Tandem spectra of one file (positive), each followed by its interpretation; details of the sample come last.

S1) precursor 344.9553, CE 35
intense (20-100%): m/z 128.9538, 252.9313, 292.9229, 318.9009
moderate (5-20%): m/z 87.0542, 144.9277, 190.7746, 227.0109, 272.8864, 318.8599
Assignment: Reads as inorganic or metal-containing ion. Estimated probability 0.80. RT = 15.9 min

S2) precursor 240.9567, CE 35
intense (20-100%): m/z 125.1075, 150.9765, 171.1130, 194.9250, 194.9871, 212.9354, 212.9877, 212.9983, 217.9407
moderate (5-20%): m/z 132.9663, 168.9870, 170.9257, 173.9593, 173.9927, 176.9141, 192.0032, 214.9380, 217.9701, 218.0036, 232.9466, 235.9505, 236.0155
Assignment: Reads as inorganic or metal-containing ion. Estimated probability 0.80. The spectrum may be mixed. RT = 16.0 min

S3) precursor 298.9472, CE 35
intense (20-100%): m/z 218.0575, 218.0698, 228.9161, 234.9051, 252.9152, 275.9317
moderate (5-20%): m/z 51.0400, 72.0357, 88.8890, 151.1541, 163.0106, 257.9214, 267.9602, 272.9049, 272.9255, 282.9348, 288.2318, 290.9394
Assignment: Reads as inorganic or metal-containing ion. Estimated probability 0.65. RT = 16.0 min

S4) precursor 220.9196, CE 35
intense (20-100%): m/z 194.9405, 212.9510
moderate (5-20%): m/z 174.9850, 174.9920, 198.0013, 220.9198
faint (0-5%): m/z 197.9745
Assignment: Reads as inorganic or metal-containing ion. Estimated probability 0.80. The spectrum may be mixed. RT = 16.0 min

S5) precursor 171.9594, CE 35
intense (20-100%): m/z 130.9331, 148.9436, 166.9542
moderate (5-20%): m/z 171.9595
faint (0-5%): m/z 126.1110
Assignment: Reads as inorganic or metal-containing ion. Estimated probability 0.80. RT = 16.0 min

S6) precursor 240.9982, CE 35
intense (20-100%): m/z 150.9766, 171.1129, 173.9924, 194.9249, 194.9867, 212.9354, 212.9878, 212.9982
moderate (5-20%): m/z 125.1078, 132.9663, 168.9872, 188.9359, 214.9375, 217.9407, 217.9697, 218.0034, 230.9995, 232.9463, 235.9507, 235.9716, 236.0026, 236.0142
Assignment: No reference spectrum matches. No formula scored well. The spectrum may be mixed. RT = 16.1 min

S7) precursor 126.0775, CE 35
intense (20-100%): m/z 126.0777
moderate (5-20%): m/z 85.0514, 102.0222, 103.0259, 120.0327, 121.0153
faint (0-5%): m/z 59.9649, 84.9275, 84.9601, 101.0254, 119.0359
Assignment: The ion is C4H8N5+. RT = 16.1 min

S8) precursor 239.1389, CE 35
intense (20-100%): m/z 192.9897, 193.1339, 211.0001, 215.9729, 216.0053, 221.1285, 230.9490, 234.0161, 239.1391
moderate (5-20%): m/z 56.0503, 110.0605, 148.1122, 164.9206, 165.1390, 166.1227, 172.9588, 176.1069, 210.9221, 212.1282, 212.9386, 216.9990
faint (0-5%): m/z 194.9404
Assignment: Best ion formula, uncertain: C12H19N2O3+. This spectrum alone may not be enough to confirm it. Some main peaks are unassigned, so the spectrum may be mixed. RT = 16.1 min

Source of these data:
Instrument: Q Exactive
Time: 6 hours
Method: HILIC positive mode DDA
Latitude and longitude as deposited: 48.15 N, 123.01 W
Dose: 90 nM
Setting: Puget Sound seawater, 8 m depth, summer
Material: marine particulate matter on filter
Treatment: 13C7,15N-labelled homarine
Study: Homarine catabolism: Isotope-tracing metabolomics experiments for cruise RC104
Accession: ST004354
